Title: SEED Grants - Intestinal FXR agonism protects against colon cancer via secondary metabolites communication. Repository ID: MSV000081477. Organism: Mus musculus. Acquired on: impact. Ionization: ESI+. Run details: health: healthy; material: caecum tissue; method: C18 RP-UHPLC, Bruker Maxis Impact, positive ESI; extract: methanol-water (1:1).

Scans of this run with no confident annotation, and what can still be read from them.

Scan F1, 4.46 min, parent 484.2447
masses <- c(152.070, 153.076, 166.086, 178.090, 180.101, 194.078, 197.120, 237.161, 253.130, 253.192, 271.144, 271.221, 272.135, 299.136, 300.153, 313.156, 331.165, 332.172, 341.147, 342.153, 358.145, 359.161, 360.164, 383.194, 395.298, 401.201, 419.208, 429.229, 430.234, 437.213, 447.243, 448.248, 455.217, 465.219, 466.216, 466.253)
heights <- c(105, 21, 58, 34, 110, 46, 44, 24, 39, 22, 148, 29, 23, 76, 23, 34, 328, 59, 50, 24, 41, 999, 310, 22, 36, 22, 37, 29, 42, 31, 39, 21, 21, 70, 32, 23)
annotation <- c("C8H10NO2+", NA, "C9H12NO2+", NA, "C10H14NO2+", NA, NA, NA, NA, NA, "C16H19N2O2+", NA, NA, NA, NA, NA, "C18H23N2O4+", NA, NA, NA, NA, "C19H23N2O5+", NA, NA, NA, NA, NA, NA, "C23H32N3O5+ loss of C3H2O", NA, NA, NA, NA, NA, NA, NA)
Assignment: Ion formula probably C26H34N3O6+.

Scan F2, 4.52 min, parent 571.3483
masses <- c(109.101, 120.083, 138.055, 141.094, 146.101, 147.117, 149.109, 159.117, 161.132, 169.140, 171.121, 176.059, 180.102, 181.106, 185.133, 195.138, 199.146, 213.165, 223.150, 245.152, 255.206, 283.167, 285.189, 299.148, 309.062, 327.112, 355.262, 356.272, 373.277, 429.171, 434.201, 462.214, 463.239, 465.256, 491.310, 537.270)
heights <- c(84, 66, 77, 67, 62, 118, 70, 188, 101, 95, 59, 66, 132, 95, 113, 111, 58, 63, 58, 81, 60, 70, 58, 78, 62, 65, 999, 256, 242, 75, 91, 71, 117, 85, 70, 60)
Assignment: Ion formula probably C30H51O10+. A better scan would help confirm this. Much of the strong signal is not assigned to this ion.

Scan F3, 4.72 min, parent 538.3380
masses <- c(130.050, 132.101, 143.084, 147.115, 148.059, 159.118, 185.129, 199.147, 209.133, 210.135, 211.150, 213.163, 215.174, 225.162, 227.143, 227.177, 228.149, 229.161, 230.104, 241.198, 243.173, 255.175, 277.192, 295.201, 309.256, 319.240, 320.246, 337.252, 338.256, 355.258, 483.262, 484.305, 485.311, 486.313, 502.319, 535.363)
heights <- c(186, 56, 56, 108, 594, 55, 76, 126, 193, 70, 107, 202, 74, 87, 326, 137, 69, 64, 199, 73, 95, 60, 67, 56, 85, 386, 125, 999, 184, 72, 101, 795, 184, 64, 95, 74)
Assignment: Ion formula probably C29H48NO8+. A better scan would help confirm this.

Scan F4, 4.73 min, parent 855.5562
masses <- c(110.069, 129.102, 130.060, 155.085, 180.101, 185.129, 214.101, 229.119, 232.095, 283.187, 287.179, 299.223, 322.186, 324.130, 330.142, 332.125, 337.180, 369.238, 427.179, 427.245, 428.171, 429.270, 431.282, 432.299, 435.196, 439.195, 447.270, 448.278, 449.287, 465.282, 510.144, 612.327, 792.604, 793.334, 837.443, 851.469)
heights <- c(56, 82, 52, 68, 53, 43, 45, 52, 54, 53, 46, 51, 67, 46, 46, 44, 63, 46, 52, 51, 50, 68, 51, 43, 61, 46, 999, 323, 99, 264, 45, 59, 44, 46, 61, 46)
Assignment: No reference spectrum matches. No formula scored well. Fragments with one fitting formula: 155.085 C12H11+, 129.102 C6H13N2O+.

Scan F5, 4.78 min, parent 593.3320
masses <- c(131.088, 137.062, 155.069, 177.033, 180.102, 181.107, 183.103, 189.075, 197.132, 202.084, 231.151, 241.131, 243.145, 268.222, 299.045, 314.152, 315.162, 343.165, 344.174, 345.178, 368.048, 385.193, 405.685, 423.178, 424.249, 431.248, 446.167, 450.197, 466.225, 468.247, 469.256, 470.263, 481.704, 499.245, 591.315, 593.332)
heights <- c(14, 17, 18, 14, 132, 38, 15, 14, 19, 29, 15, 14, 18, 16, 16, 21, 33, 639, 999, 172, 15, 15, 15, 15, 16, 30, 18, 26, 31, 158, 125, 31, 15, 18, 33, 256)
annotation <- c(NA, NA, NA, NA, "C10H14NO2+", NA, NA, NA, NA, NA, NA, NA, NA, NA, NA, NA, NA, "C19H23N2O4+", "C22H22N3O+", NA, NA, NA, NA, NA, NA, NA, NA, NA, NA, "C26H34N3O5+", "C26H35N3O5+•", NA, NA, NA, NA, "C33H45N4O6+ (precursor)")
Assignment: Likely formula C33H44N4O6 ([M+H]+, ion C33H45N4O6+). Likely class: Tetrapyrroles and derivatives.
Structure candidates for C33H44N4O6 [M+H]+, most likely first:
CCC1=C(C)C(=O)NC1CC1=NC(=Cc2[nH]c(CC3NC(=O)C(CC)C3C)c(C)c2CCC(=O)O)C(CCC(=O)O)=C1C (in silico), p=12%
CCC=C(C)C(Cc1[nH]c(C=C2N=C(CC3NC(=O)C(C)=C3CC)C(C)=C2CCC(=O)O)c(CCC(=O)O)c1C)NC=O, p=4%
none of these, p=84%

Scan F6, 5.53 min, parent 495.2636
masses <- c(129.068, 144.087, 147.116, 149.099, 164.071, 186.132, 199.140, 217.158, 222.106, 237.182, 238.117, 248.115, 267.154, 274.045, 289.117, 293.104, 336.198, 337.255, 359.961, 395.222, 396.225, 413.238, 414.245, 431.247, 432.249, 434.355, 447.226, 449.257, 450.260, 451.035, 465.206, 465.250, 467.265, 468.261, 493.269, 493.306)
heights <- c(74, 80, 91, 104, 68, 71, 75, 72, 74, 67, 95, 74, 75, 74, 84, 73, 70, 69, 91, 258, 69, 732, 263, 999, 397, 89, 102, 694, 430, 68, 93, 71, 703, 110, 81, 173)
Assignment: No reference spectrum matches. No formula scored well. Losses from the precursor: CH2O2 to 449.257, CH2O2 + H2O to 431.247.

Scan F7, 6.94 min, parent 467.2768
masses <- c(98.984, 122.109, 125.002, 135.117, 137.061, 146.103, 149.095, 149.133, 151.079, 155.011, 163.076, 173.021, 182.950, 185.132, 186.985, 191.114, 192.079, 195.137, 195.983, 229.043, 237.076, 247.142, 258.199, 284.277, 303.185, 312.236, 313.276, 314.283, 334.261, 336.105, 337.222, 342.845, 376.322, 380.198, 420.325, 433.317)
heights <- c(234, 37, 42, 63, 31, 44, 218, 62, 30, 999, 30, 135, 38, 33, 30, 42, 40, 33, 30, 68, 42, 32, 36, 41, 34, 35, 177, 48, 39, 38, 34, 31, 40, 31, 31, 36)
annotation <- c("H4O4P+", NA, NA, "C10H15+", NA, NA, "C10H13O+", "C11H17+", NA, "C3H8O5P+", NA, "C3H10O6P+", NA, NA, NA, NA, NA, NA, NA, NA, "C12H13O5+", NA, NA, NA, NA, NA, NA, NA, NA, NA, NA, NA, NA, NA, NA, NA)
Assignment: Ion formula probably C22H44O8P+. Likely class: Glycerophospholipids.

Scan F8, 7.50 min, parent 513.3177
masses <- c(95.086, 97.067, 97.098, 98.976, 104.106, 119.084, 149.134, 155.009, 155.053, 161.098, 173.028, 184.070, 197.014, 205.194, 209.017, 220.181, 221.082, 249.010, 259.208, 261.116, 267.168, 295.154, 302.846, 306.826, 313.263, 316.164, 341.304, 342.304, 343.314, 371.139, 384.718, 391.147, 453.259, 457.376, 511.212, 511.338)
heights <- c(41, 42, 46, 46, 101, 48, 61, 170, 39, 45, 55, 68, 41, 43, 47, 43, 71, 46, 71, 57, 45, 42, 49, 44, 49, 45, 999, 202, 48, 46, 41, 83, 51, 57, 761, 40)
annotation <- c(NA, NA, NA, NA, NA, "C9H11+", NA, NA, NA, NA, NA, NA, NA, "C15H25+", NA, NA, NA, NA, NA, NA, NA, NA, NA, NA, NA, NA, "C21H41O3+", NA, NA, NA, NA, NA, "C21H42O8P+ loss of C3H8O", NA, NA, NA)
Assignment: A weak lead: LPG 18:0, C24H49O9P, [M+H]+.

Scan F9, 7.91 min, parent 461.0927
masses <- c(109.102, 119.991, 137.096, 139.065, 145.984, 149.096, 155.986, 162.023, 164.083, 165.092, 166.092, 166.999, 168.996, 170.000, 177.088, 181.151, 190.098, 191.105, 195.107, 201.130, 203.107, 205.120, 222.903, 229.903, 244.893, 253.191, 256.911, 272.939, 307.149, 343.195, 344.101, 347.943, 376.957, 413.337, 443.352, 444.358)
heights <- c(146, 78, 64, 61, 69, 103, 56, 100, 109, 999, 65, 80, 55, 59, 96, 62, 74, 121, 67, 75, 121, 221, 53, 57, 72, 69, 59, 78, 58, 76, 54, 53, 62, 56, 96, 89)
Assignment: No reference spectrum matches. No formula scored well. Fragments with one fitting formula: 149.096 C10H13O+, 137.096 C9H13O+.

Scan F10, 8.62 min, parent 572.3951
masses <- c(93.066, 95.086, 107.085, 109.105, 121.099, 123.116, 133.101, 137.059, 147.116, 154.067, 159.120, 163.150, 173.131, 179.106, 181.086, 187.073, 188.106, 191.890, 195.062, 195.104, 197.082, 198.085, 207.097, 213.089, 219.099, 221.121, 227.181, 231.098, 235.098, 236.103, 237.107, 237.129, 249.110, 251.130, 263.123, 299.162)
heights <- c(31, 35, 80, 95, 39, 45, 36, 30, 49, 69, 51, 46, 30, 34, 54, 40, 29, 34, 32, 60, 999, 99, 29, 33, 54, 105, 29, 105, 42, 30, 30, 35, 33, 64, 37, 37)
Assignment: Ion formula probably C34H54NO6+. A better scan would help confirm this.
